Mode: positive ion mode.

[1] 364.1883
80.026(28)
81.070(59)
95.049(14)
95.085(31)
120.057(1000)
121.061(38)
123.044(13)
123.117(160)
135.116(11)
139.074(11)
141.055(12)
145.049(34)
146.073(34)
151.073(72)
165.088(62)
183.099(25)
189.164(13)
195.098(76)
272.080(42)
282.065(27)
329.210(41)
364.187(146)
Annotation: Fragment formulas: 123.117 C9H15+, 120.057 C5H11ClN+. Likely formula C17H30ClNO5 ([M+H]+, ion C17H31ClNO5+). Estimated probability 0.78. It comes off at 133 s.
Structure candidates for C17H30ClNO5 [M+H]+, most likely first: CC1(C)CC(OC(=O)CCC(=O)OCCO)CC(C)(C)N1CCCl (in silico), p=18% | something else, p=82%

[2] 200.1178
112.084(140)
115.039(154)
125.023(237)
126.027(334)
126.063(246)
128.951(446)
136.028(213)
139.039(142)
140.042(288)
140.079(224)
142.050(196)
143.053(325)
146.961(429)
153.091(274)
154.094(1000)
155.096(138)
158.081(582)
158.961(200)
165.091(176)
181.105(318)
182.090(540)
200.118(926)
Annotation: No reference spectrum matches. No formula scored well. It comes off at 130 s.

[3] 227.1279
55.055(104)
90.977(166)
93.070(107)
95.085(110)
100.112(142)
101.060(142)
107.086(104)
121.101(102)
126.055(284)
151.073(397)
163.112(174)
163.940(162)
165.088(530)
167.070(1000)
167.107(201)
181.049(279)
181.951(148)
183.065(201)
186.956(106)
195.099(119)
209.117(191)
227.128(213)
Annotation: Likely formula C12H18O4 ([M+H]+, ion C12H19O4+). This scan alone may not settle the call. Estimated probability 0.83. It comes off at 127 s.

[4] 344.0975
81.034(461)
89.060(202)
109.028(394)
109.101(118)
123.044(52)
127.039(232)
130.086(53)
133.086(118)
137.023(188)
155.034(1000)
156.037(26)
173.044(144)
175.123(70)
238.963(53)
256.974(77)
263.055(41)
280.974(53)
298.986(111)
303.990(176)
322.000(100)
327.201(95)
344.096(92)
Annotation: Assigned ions: 155.034 C7H7O4+, 109.028 C6H5O2+, 81.034 C5H5O+. Likely formula C14H14O9 ([M+NH4]+, ion C14H18NO9+). Estimated probability 0.89. It comes off at 135 s.

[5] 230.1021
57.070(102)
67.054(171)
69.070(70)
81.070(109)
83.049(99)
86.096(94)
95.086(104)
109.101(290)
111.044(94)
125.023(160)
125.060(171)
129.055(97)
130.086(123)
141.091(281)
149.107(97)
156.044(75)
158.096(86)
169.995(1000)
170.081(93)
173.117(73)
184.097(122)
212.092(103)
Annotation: Best ion formula, uncertain: C10H16NO5+. Estimated probability 0.81. It comes off at 139 s.

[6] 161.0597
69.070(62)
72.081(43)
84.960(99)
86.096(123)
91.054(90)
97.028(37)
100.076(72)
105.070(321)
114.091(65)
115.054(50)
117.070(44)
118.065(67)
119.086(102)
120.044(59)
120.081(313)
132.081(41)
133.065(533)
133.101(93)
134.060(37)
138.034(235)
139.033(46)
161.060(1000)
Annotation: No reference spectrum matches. No formula scored well. Neutral losses: CO to 133.065. Low-mass fragments fit 105.070 C8H9+, 91.054 C7H7+, 86.096 C5H12N+. It comes off at 134 s.

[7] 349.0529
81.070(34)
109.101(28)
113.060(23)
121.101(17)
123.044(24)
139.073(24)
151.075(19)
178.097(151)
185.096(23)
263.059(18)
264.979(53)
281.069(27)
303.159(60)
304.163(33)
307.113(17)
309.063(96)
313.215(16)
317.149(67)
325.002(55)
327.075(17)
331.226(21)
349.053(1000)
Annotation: Best ion formula, uncertain: C14H14NaO9+. This ion alone may not settle the call. It comes off at 138 s.

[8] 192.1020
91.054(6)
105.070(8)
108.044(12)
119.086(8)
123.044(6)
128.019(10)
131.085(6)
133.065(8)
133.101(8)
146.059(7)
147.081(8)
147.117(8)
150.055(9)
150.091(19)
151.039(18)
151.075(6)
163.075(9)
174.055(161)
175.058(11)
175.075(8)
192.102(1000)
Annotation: The ion is C11H14NO2+. This scan alone may not settle the call. It comes off at 126 s.

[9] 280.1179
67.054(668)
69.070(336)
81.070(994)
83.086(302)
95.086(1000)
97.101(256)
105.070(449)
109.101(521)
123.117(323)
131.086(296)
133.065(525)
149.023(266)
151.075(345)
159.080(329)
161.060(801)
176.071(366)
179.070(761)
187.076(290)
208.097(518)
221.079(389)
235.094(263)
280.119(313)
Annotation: Likely formula C14H17NO5 ([M+H]+, ion C14H18NO5+). Estimated probability 0.76. It comes off at 125 s.
Structure candidates for C14H17NO5 [M+H]+, most likely first: C=C1C(O)C2(C(=O)N1OC)C(=CCC)C=CC(=O)C2O, p=43% | CCC=C1C=CC(=O)C(O)C12C(=O)N(OC)C1(C)OC21, p=7% | something else, p=50%

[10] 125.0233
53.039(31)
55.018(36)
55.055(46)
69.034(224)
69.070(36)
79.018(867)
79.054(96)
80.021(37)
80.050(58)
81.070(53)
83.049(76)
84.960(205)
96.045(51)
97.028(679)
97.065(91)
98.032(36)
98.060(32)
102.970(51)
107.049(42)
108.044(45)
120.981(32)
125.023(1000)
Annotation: Assigned ions: 97.028 C5H5O2+, 79.018 C5H3O+, 69.034 C4H5O+, 55.018 C3H3O+. Likely formula C6H4O3 ([M+H]+, ion C6H5O3+). Estimated probability 0.76. It comes off at 136 s.
Structure candidates for C6H4O3 [M+H]+, most likely first: 2,5-Furandicarboxaldehyde, O=Cc1ccc(C=O)o1, p=5% | 6-oxopyran-3-carbaldehyde, O=Cc1ccc(=O)oc1, p=4% | 2-(5-oxofuran-2-ylidene)acetaldehyde, O=CC=C1C=CC(=O)O1, p=4% | 7,8-dioxabicyclo[4.2.0]octa-1,3,5-trien-2-ol, Oc1cccc2ooc12, p=3% | something else, p=84%

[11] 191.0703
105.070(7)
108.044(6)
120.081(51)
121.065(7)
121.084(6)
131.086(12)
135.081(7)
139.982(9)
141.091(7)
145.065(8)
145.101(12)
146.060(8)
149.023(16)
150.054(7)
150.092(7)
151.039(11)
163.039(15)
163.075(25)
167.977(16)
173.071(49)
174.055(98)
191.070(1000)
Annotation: Likely calcium adduct ion: CaC5H15N2O3+. Estimated probability 0.55. It comes off at 132 s.

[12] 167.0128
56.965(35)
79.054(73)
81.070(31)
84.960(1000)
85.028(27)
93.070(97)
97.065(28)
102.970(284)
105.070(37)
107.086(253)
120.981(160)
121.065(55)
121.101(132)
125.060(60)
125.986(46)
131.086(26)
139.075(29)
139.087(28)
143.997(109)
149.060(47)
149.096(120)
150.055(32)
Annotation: Likely calcium adduct ion: CaC5H7N2O2+. This scan alone may not settle the call. Estimated probability 0.86. It comes off at 137 s.

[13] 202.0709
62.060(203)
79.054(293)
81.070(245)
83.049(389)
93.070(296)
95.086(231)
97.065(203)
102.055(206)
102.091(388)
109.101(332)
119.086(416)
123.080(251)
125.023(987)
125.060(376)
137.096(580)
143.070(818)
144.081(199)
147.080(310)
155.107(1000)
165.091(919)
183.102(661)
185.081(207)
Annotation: Peaks explained: 143.070 C7H11O3+, 125.060 C7H9O2+, 125.023 C6H5O3+, 93.070 C7H9+, 83.049 C5H7O+, 79.054 C6H7+. Best ion formula, uncertain: C8H12NO5+. It comes off at 136 s.

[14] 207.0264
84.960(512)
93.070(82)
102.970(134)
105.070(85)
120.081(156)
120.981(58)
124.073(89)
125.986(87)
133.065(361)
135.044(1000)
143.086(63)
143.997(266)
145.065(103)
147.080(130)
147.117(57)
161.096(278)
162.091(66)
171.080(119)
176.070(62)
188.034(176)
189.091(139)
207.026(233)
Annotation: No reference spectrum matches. No formula scored well. It comes off at 137 s.

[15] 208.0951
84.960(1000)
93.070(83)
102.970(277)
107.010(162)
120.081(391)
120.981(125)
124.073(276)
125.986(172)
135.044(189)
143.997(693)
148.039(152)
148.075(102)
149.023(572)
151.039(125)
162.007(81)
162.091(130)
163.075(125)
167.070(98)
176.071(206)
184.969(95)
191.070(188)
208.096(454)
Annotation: Best ion formula, uncertain: C9H15NNaO3+. This ion alone may not settle the call. Some main peaks are unassigned, so the spectrum may be mixed. It comes off at 128 s.

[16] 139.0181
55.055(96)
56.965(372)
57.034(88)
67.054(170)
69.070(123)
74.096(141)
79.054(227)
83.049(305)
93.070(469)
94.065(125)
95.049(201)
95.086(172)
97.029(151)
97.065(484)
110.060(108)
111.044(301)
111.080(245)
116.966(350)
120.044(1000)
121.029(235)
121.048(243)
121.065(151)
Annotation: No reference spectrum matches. No formula scored well. It comes off at 127 s.

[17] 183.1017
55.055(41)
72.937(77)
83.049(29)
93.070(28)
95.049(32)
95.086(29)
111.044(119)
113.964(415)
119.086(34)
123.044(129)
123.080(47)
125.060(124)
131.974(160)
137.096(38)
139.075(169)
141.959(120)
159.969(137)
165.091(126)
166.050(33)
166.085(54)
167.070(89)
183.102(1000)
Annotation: Likely formula C10H14O3 ([M+H]+, ion C10H15O3+). It comes off at 133 s.

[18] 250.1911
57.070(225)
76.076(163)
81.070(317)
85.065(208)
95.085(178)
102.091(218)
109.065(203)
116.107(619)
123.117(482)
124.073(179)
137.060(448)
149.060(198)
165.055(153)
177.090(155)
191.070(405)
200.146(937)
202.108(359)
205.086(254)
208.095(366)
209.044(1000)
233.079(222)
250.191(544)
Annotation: Best ion formula, uncertain: C14H24N3O+. This ion alone may not settle the call. It comes off at 132 s.

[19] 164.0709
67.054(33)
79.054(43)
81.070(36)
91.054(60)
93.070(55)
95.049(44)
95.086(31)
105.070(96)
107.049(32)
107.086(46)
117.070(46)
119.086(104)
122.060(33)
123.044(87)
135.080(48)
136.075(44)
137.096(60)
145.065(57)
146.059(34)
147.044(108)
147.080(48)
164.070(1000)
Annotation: Best ion formula, uncertain: C9H10NO2+. Estimated probability 0.78. It comes off at 126 s.

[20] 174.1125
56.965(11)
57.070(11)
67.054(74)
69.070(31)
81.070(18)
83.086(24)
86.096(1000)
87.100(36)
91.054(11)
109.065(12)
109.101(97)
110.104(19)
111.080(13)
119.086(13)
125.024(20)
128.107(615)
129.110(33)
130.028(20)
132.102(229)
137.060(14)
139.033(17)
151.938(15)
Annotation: Tentatively N-acetyl-l-leucine, CC(=O)NC(CC(C)C)C(=O)O or a related isomer (C8H15NO3, [M+H]+). Class: Carboxylic acids and derivatives. Estimated probability 0.64. It comes off at 131 s.
Structure candidates for C8H15NO3 [M+H]+, most likely first: N-acetyl-l-leucine, CC(=O)NC(CC(C)C)C(=O)O, p=64% | N-Acetyl-allo-isoleucine, CCC(C)C(NC(C)=O)C(=O)O, p=6% | N-acetyl-d-norleucine, CCCCC(NC(C)=O)C(=O)O, p=6% | something else, p=24%

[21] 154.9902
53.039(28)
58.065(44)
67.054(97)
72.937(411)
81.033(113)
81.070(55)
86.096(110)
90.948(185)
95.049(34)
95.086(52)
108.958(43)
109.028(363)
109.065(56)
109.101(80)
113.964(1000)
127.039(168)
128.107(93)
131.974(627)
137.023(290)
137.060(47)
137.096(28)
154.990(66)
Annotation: Likely iron adduct ion: FeC4H7N2O+. Estimated probability 0.93. It comes off at 131 s.

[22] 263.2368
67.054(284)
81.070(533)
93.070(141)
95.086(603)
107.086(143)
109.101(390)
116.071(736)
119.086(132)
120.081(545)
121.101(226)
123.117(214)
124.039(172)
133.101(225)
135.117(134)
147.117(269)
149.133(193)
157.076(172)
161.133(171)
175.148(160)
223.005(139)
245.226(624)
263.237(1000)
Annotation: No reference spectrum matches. No formula scored well. Neutral losses: H2O to 245.226. Low-mass fragments fit 109.101 C8H13+, 95.086 C7H11+, 81.070 C6H9+. It comes off at 129 s.

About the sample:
Organism or sample type: Alternaria
MS platform: Q Exactive
Run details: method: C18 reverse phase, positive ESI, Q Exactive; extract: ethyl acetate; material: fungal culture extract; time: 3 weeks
Study: Chemical and Genetic Fungal Diversity
